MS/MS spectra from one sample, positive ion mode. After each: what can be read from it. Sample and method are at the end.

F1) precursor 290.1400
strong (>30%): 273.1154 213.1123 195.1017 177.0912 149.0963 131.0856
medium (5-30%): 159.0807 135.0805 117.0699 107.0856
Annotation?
Small ions: 131.0856 C10H11+, 117.0699 C9H9+, 107.0856 C8H11+. No confident formula. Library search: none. RT = 2.4 min

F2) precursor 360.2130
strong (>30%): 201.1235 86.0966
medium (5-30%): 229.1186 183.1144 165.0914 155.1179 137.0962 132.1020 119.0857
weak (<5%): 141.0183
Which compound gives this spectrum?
[M+H]+ of C16H29N3O6; a weak lead is Asp-Ile-Ile, CCC(C)C(NC(=O)C(NC(=O)C(N)CC(=O)O)C(C)CC)C(=O)O or something close to it. RT = 2.5 min.
Assigned peaks: 229.1186 C10H17N2O4+; 201.1235 C9H17N2O3+; 165.0914 C10H13O2+; 155.1179 C8H15N2O+; 141.0183 C6H5O4+; 137.0962 C9H13O+; 132.1020 C6H14NO2+; 119.0857 C9H11+; 86.0966 C5H12N+

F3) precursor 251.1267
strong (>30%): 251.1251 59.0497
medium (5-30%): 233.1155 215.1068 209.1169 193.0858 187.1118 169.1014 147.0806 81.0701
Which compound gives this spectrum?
Neutral losses: H2O to 233.1155, 2 H2O to 215.1068, C2H2O to 209.1169, CH2O2 + H2O to 187.1118. Tentative formulas, best first: C14H19O4+ 0.87. The first would be C14H18O4 as [M+H]+. Under C14H19O4+: assigned ions: 215.1068 C14H15O2+, 209.1169 C12H17O3+, 193.0858 C11H13O3+, 187.1118 C13H15O+, 169.1014 C13H13+, 147.0806 C10H11O+, 81.0701 C6H9+, 59.0497 C3H7O+. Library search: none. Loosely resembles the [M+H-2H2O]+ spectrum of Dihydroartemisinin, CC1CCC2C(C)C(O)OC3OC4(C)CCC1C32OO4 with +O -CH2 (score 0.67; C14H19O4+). RT = 2.5 min

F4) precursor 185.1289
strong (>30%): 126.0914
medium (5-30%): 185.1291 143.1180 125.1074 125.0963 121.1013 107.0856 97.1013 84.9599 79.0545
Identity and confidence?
[M+H]+ of C9H16N2O2; a weak lead is N-[3-(2-oxopyrrolidin-1-yl)propyl]acetamide, CC(=O)NCCCN1CCCC1=O or something close to it. RT = 2.5 min.
Assigned peaks: 185.1291 precursor; 143.1180 C7H15N2O+ loss of C2H2O; 126.0914 C7H12NO+ loss of C2H5NO; 125.1074 C7H13N2+ loss of C2H4O2; 125.0963 C8H13O+ loss of CH4N2O; 107.0856 C8H11+ loss of CH6N2O2; 97.1013 C7H13+ loss of C2H4N2O2; 79.0545 C6H7+
Chance of each structure for C9H16N2O2 [M+H]+: N-[3-(2-oxopyrrolidin-1-yl)propyl]acetamide, CC(=O)NCCCN1CCCC1=O: 0.26; something else: 0.74

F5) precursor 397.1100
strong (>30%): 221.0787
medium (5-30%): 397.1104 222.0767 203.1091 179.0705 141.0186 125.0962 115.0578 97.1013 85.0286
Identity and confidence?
C16H22NaO10+; most likely C16H22O10 as [M+Na]+. No structure assigned. A better scan would help confirm this. RT = 2.5 min.
Assigned peaks: 397.1104 precursor; 221.0787 C10H14NaO4+; 179.0705 C10H11O3+; 141.0186 C6H5O4+; 125.0962 C8H13O+; 97.1013 C7H13+; 85.0286 C4H5O2+

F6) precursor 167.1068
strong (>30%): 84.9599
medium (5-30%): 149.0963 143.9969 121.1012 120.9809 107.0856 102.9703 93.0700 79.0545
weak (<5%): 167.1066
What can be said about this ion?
C10H15O2+; most likely C10H14O2 as [M+H]+. No structure assigned. Much of the strong signal is not assigned to this ion. RT = 2.5 min

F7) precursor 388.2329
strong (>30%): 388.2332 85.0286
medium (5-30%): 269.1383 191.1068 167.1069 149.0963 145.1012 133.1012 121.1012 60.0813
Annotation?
C19H34NO7+; most likely C19H33NO7 as [M+H]+. No structure assigned. Likely class: Fatty Acyls. RT = 2.5 min.
Assigned peaks: 388.2332 precursor; 269.1383 C14H21O5+; 191.1068 C12H15O2+; 167.1069 C10H15O2+; 149.0963 C10H13O+; 145.1012 C11H13+; 133.1012 C10H13+; 121.1012 C9H13+; 85.0286 C4H5O2+; 60.0813 C3H10N+

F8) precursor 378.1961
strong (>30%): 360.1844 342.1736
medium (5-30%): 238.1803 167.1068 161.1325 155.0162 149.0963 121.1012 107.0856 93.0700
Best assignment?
Best ion formula, uncertain: C17H32NO6S+. A better scan would help confirm this. RT = 2.5 min.
Assigned peaks: 360.1844 C17H30NO5S+ loss of H2O; 342.1736 C17H28NO4S+ loss of 2 H2O; 238.1803 C14H24NO2+; 167.1068 C10H15O2+; 161.1325 C12H17+; 155.0162 C7H7O2S+; 149.0963 C10H13O+; 121.1012 C9H13+; 107.0856 C8H11+; 93.0700 C7H9+

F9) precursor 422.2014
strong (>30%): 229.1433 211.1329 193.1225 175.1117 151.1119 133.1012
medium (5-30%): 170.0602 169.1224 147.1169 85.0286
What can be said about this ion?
Best ion formula, uncertain: C18H32NO10+. RT = 2.5 min.
Assigned peaks: 229.1433 C12H21O4+; 211.1329 C12H19O3+; 193.1225 C12H17O2+; 175.1117 C12H15O+; 170.0602 C11H8NO+; 169.1224 C10H17O2+; 151.1119 C10H15O+; 147.1169 C11H15+; 133.1012 C10H13+; 85.0286 C4H5O2+

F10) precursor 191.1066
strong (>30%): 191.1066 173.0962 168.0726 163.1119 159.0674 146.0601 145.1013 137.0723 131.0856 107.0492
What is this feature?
Ion formula C12H15O2+; adduct and structure open. RT = 2.5 min.
Assigned peaks: 191.1066 precursor; 173.0962 C12H13O+ loss of H2O; 163.1119 C11H15O+ loss of CO; 145.1013 C11H13+ loss of CH2O2; 131.0856 C10H11+ loss of C2H4O2; 107.0492 C7H7O+ loss of C5H8O

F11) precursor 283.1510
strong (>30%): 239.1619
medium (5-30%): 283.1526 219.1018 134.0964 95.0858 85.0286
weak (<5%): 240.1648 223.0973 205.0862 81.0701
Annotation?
Best ion formula, uncertain: C13H24NaO5+. RT = 2.5 min.
Assigned peaks: 283.1526 precursor; 239.1619 C12H24NaO3+ loss of CO2; 95.0858 C7H11+; 85.0286 C4H5O2+; 81.0701 C6H9+

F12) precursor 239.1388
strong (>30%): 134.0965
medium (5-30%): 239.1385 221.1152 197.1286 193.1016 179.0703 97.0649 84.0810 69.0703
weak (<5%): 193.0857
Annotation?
C12H19N2O3+; most likely C12H18N2O3 as [M+H]+. No structure assigned. A better scan would help confirm this. RT = 2.6 min.
Assigned peaks: 239.1385 precursor; 197.1286 C10H17N2O2+ loss of C2H2O; 193.0857 C11H13O3+ loss of CH6N2; 179.0703 C10H11O3+ loss of C2H8N2; 134.0965 C9H12N+; 97.0649 C6H9O+; 84.0810 C5H10N+; 69.0703 C5H9+
Chance of each structure for C12H18N2O3 [M+H]+: CC(=O)NC(CCCCn1cccc1)C(=O)O (in silico): 0.18; something else: 0.82

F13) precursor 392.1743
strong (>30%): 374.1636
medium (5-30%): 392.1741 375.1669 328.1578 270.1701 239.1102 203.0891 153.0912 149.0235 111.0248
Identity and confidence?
Best ion formula, uncertain: C17H30NO7S+. This ion alone may not settle the call. RT = 2.6 min.
Assigned peaks: 392.1741 precursor; 374.1636 C17H28NO6S+ loss of H2O; 328.1578 C16H26NO4S+ loss of CH2O2 + H2O; 270.1701 C14H24NO4+; 239.1102 C13H19O2S+; 203.0891 C13H15S+; 153.0912 C9H13O2+; 149.0235 C8H5O3+

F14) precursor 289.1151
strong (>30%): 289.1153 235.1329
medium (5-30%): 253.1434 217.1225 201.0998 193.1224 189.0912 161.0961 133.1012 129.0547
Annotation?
Best ion formula, uncertain: C13H18N2NaO4+. This ion alone may not settle the call. RT = 2.6 min.
Assigned peaks: 289.1153 precursor; 201.0998 C10H14N2NaO+ loss of C3H4O3; 193.1224 C12H17O2+ loss of CHN2NaO2; 189.0912 C12H13O2+; 161.0961 C11H13O+; 133.1012 C10H13+; 129.0547 C6H9O3+

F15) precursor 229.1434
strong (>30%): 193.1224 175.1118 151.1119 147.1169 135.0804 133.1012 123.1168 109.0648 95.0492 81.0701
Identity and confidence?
Likely the lipid FA 12:2;O2 (C12H20O4, [M+H]+). RT = 2.6 min.
Assigned peaks: 193.1224 C12H17O2+ loss of 2 H2O; 175.1118 C12H15O+ loss of 3 H2O; 151.1119 C10H15O+ loss of C2H6O3; 147.1169 C11H15+ loss of CH6O4; 135.0804 C9H11O+ loss of C3H10O3; 133.1012 C10H13+ loss of C2H8O4; 123.1168 C9H15+; 109.0648 C7H9O+; 95.0492 C6H7O+; 81.0701 C6H9+

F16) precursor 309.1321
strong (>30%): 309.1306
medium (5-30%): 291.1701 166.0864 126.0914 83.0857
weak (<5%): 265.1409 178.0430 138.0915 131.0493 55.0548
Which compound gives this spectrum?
Small ions: 83.0857 C6H11+, 55.0548 C4H7+. No confident formula. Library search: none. RT = 2.6 min

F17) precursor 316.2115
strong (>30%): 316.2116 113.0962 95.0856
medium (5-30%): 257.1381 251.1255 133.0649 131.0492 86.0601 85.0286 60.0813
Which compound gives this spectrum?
C16H30NO5+; most likely C16H29NO5 as [M+H]+. No structure assigned. RT = 2.6 min.
Assigned peaks: 316.2116 precursor; 257.1381 C13H21O5+ loss of C3H9N; 133.0649 C9H9O+; 131.0492 C9H7O+; 113.0962 C7H13O+; 95.0856 C7H11+; 86.0601 C4H8NO+; 85.0286 C4H5O2+; 60.0813 C3H10N+

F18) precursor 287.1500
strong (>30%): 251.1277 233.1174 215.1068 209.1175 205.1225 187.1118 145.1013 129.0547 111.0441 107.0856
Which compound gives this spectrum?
C14H23O6+; most likely C14H22O6 as [M+H]+. No structure assigned. RT = 2.6 min.
Assigned peaks: 251.1277 C14H19O4+ loss of 2 H2O; 233.1174 C14H17O3+ loss of 3 H2O; 215.1068 C14H15O2+ loss of H8O4; 209.1175 C12H17O3+ loss of C2H6O3; 205.1225 C13H17O2+ loss of CH6O4; 187.1118 C13H15O+; 145.1013 C11H13+; 129.0547 C6H9O3+; 111.0441 C6H7O2+; 107.0856 C8H11+

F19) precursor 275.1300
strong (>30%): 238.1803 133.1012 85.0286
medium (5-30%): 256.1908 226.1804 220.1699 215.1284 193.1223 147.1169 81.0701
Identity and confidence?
Best ion formula, uncertain: C16H20ClN2+. A better scan would help confirm this. Much of the strong signal is not assigned to this ion. RT = 2.6 min

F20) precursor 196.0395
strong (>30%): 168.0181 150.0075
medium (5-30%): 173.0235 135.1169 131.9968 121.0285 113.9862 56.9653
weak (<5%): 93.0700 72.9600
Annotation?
Likely calcium adduct ion: CaC6H10N3O2+. RT = 2.6 min

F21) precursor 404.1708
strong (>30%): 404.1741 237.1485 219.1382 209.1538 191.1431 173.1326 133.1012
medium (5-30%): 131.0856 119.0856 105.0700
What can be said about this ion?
Best ion formula, uncertain: C18H30NO7S+. A better scan would help confirm this. RT = 2.6 min.
Assigned peaks: 404.1741 precursor; 237.1485 C14H21O3+; 219.1382 C14H19O2+; 209.1538 C13H21O2+; 191.1431 C13H19O+; 173.1326 C13H17+; 133.1012 C10H13+; 131.0856 C10H11+; 119.0856 C9H11+; 105.0700 C8H9+

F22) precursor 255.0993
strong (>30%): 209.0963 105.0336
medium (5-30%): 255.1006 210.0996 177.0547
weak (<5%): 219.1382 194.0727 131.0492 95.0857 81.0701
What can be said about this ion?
Best ion formula, uncertain: C14H16NaO3+. This ion alone may not settle the call. RT = 2.7 min

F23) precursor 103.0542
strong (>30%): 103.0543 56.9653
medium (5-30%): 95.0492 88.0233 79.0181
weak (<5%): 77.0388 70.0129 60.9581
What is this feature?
Best ion formula, uncertain: C8H7+. May be an in-source fragment. Much of the strong signal is not assigned to this ion. RT = 2.7 min

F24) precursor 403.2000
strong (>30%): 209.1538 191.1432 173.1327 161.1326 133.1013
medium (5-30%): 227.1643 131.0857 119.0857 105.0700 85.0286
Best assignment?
Small ions: 173.1327 C13H17+, 161.1326 C12H17+, 133.1013 C10H13+, 131.0857 C10H11+, 119.0857 C9H11+, 105.0700 C8H9+, 85.0286 C4H5O2+. No confident formula. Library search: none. RT = 2.7 min

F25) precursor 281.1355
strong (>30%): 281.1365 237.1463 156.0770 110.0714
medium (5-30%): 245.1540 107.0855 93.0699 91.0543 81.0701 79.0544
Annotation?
Best ion formula, uncertain: C13H22NaO5+. A better scan would help confirm this. RT = 2.7 min

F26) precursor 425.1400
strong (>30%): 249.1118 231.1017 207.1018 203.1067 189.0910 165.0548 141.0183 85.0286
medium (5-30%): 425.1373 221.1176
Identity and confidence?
Tentative formulas, best first: C15H25N2O12+ 0.67. The first would be C15H24N2O12 as [M+H]+. Under C15H25N2O12+: peaks explained: 249.1118 C14H17O4+, 231.1017 C14H15O3+, 221.1176 C13H17O3+, 207.1018 C12H15O3+, 203.1067 C13H15O2+, 189.0910 C12H13O2+, 165.0548 C9H9O3+, 141.0183 C6H5O4+, 85.0286 C4H5O2+. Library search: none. RT = 2.7 min

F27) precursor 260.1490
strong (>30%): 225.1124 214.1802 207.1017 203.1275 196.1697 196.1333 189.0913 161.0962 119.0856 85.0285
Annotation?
Ion formula C12H22NO5+; adduct and structure open. RT = 2.7 min.
Assigned peaks: 225.1124 C12H17O4+ loss of H2O + NH3; 207.1017 C12H15O3+ loss of 2 H2O + NH3; 203.1275 C10H19O4+ loss of C2H3NO; 196.1333 C11H18NO2+ loss of CH2O2 + H2O; 189.0913 C12H13O2+ loss of H9NO3; 161.0962 C11H13O+ loss of CH9NO4; 119.0856 C9H11+; 85.0285 C4H5O2+

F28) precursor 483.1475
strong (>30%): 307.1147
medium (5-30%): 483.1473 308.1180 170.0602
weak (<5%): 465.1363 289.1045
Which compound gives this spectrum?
Best ion formula, uncertain: C20H28NaO12+. RT = 2.7 min.
Assigned peaks: 483.1473 precursor; 307.1147 C14H20NaO6+

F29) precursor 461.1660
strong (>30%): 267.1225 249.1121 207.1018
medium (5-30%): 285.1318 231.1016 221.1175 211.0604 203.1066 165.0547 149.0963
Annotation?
C20H29O12+; most likely C20H28O12 as [M+H]+. No structure assigned. A better scan would help confirm this. RT = 2.7 min.
Assigned peaks: 285.1318 C14H21O6+; 267.1225 C14H19O5+; 249.1121 C14H17O4+; 231.1016 C14H15O3+; 221.1175 C13H17O3+; 211.0604 C10H11O5+; 207.1018 C12H15O3+; 203.1066 C13H15O2+; 165.0547 C9H9O3+; 149.0963 C10H13O+

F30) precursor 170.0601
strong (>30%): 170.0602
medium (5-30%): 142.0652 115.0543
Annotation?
Ion formula C11H8NO+; adduct and structure open. RT = 2.7 min.
Assigned peaks: 170.0602 precursor; 142.0652 C10H8N+ loss of CO; 115.0543 C9H7+ loss of C2HNO
Chance of each structure: 3-amino-2-naphthoic acid, Nc1cc2ccccc2cc1C(=O)O as [M+H-H2O]+: 0.13; Indoleacrylic acid, O=C(O)C=Cc1c[nH]c2ccccc12 as [M+H-H2O]+: 0.04; pyrrolo[1,2-a]indol-4-one, O=C1c2ccccc2-n2cccc21 as [M+H]+: 0.04; 2H-indeno[1,2-c]pyrrol-4-one, O=C1c2ccccc2-c2c[nH]cc21 as [M+H]+: 0.03; 1H-indeno[1,2-b]pyrrol-4-one, O=C1c2ccccc2-c2[nH]ccc21 as [M+H]+: 0.03; something else: 0.73

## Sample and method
Organism or sample type: Homo sapiens
Instrument: Q Exactive
Run details: material: urine; method: C18 positive ESI, Q Exactive; extract: methanol; clinical group: healthy
Study: Amerindians UrbanizationGradient
